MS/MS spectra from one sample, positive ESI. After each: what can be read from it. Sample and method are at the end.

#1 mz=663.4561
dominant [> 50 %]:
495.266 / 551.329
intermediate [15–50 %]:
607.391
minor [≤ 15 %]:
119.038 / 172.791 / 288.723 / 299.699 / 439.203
Likely Tris(2,4-di-tert-butylphenyl)phosphate, CC(C)(C)c1ccc(OP(=O)(Oc2ccc(C(C)(C)C)cc2C(C)(C)C)Oc2ccc(C(C)(C)C)cc2C(C)(C)C)c(C(C)(C)C)c1 (C42H63O4P, [M+H]+). Class: Organic phosphoric acids and derivatives. Estimated probability 0.80. Retention time: 2.4 min.
Ranked candidates for C42H63O4P [M+H]+: 0.80 Tris(2,4-di-tert-butylphenyl)phosphate, CC(C)(C)c1ccc(OP(=O)(Oc2ccc(C(C)(C)C)cc2C(C)(C)C)Oc2ccc(C(C)(C)C)cc2C(C)(C)C)c(C(C)(C)C)c1; 0.04 tris(3,5-ditert-butylphenyl) phosphate, CC(C)(C)c1cc(OP(=O)(Oc2cc(C(C)(C)C)cc(C(C)(C)C)c2)Oc2cc(C(C)(C)C)cc(C(C)(C)C)c2)cc(C(C)(C)C)c1; 0.16 something else
Peak formulas, by exact mass: 607.391: C38H56O4P+ loss of C4H8; 551.329: C34H48O4P+ loss of C8H16; 495.266: C30H40O4P+ loss of C12H24; 439.203: C26H32O4P+

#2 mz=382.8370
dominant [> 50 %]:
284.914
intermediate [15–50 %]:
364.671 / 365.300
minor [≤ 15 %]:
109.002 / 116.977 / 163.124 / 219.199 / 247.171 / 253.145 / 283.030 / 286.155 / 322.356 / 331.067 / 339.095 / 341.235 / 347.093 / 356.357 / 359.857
Likely inorganic or metal-containing ion. This scan alone may not settle the call. Estimated probability 0.78. Retention time: 2.6 min.

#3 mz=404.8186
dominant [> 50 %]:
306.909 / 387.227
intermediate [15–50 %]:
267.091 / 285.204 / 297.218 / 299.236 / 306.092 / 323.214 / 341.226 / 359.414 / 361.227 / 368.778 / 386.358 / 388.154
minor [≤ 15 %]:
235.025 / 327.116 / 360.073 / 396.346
Likely inorganic or metal-containing ion. This scan alone may not settle the call. Estimated probability 0.59. Retention time: 2.6 min.

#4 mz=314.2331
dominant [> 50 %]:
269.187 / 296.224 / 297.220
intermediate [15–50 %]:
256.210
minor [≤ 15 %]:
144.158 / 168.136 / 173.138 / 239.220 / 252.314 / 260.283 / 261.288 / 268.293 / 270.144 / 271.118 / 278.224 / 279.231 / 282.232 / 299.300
Tentative composition C17H32NO4+. This scan alone may not settle the call. Some main peaks are unassigned, so the spectrum may be mixed. Retention time: 2.8 min.

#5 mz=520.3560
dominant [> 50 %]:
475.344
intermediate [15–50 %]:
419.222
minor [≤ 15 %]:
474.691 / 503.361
Tentative composition C30H51NO4P+. This scan alone may not settle the call. Some main peaks are unassigned, so the spectrum may be mixed. Retention time: 2.8 min.

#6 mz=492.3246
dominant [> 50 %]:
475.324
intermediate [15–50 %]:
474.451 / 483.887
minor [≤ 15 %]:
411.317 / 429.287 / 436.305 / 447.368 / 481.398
Tentative composition C28H47NO4P+. This ion alone may not settle the call. Retention time: 2.8 min.

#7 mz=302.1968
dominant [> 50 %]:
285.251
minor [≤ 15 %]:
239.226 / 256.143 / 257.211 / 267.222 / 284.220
Tentative composition C15H28NO5+. This scan alone may not settle the call. Some main peaks are unassigned, so the spectrum may be mixed. Retention time: 2.9 min.

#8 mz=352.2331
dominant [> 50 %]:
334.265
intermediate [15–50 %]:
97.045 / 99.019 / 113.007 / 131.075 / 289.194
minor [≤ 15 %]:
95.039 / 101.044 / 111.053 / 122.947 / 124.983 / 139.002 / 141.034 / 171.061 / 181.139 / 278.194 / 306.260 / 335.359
The ion is C16H34NO7+. This scan alone may not settle the call. Some main peaks are unassigned, so the spectrum may be mixed. Retention time: 3.0 min.

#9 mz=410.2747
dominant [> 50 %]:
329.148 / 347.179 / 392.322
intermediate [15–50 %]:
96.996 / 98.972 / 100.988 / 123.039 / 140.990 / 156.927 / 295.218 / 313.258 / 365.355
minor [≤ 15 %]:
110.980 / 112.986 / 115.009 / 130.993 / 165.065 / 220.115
Tentative composition C19H40NO8+. This scan alone may not settle the call. Some main peaks are unassigned, so the spectrum may be mixed. Retention time: 3.1 min.

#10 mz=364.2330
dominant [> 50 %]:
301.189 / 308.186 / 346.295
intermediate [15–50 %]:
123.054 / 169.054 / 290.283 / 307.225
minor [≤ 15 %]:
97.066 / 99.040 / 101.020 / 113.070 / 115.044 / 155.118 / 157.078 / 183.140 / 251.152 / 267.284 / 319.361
The ion is C17H34NO7+. This scan alone may not settle the call. Retention time: 3.1 min.

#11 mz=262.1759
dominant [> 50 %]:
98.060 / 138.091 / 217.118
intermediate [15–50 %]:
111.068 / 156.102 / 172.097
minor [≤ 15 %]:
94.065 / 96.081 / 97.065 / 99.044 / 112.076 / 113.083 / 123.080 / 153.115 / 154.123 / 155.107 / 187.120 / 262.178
Precursor loses C2H7N to 217.118. Formula candidates: C11H24N3O4+, score 0.86. Assuming C11H24N3O4+: fragments: 217.118 C9H17N2O4+, 172.097 C8H14NO3+, 156.102 C8H14NO2+, 155.107 C9H15O2+, 154.123 C9H16NO+, 138.091 C8H12NO+, 123.080 C8H11O+, 98.060 C5H8NO+, 96.081 C6H10N+. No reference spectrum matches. Retention time: 3.2 min.

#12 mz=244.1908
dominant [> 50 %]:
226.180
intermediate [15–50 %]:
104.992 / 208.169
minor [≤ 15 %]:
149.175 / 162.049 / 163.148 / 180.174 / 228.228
[M+H]+ of C13H25NO3; probably N-Undecanoylglycine, CCCCCCCCCCC(=O)NCC(=O)O or a near isomer. Estimated probability 0.82. Retention time: 3.2 min.
Ranked candidates for C13H25NO3 [M+H]+: 0.82 N-Undecanoylglycine, CCCCCCCCCCC(=O)NCC(=O)O; 0.18 something else
Peak formulas, by exact mass: 226.180: C13H24NO2+ loss of H2O; 208.169: C13H22NO+ loss of 2 H2O; 180.174: C12H22N+ loss of CH2O2 + H2O; 163.148: C12H19+ loss of CH7NO3

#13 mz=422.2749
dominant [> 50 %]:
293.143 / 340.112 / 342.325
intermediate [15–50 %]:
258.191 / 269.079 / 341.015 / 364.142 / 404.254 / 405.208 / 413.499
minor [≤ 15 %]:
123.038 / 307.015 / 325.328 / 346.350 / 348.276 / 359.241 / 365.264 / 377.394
The ion is C20H40NO8+. This scan alone may not settle the call. Some main peaks are unassigned, so the spectrum may be mixed. Retention time: 3.3 min.

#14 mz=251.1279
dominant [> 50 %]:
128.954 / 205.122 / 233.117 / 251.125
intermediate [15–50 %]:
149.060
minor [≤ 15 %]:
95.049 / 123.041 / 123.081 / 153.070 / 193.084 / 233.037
Precursor loses H2O to 233.117, CH2O2 to 205.122. No formula scored well. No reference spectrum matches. Retention time: 3.3 min.

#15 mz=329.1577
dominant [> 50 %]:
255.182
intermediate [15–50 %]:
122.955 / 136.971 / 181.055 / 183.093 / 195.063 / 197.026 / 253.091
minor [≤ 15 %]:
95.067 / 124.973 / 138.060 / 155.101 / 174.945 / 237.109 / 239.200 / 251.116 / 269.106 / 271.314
Tentative composition C14H26NaO7+. This scan alone may not settle the call. Some main peaks are unassigned, so the spectrum may be mixed. Retention time: 3.4 min.

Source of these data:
Source: Homo sapiens
MS platform: LTQ Orbitrap Velos
Study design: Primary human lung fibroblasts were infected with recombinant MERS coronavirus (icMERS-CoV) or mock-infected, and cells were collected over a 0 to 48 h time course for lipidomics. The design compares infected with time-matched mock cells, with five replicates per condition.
Run details: time: 0 h; method: lipidomics LC-MS/MS, positive mode, HSS T3, LTQ Orbitrap Velos; material: primary lung fibroblasts; treatment: icMERS-CoV infection
Title: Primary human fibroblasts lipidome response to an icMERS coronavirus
